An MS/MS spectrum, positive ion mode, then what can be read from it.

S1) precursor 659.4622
80.0551:10 81.0708:3[C6H9+] 87.0450:12[C4H7O2+] 89.0608:15 99.0810:4[C6H11O+] 102.0686:16 115.0758:7[C6H11O2+] 117.0909:21[C6H13O2+] 124.0820:15 133.0876:11 139.1241:3 146.0956:18[C10H12N+] 168.1093:11 175.1355:10[C12H17N+•] 177.1149:5 223.1446:41 224.1501:4 251.1425:3[C18H19O+] 269.1498:36 270.1562:4[C10H24NO7+] 331.2035:6 333.1432:7 335.2730:4 353.2127:5[C23H29O3+] 381.2809:11 417.2800:4[C20H42NaO7+] 443.3289:5[C27H43N2O3+] 444.3317:4 447.3534:4[C25H48N2NaO3+] 465.3390:10 487.3232:16 547.3452:9[C29H50NNaO7+•] 577.4703:5 599.4382:32[C34H60N2NaO5+ (loss of C2H4O2)] 600.4433:17 659.4614:100[C36H64N2NaO7+ (precursor)]
-> Ion formula probably C36H64N2NaO7+. This spectrum alone may not be enough to confirm it. Confidence 0.58. Retention 364 s.

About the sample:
Species: Zea mays with Bacillus subtilis
MS platform: Q-Exactive
Preparation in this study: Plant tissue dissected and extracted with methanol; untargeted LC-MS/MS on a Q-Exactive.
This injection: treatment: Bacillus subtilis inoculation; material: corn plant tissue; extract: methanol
Data set: Corn-Bacillus Interaction V
Keywords: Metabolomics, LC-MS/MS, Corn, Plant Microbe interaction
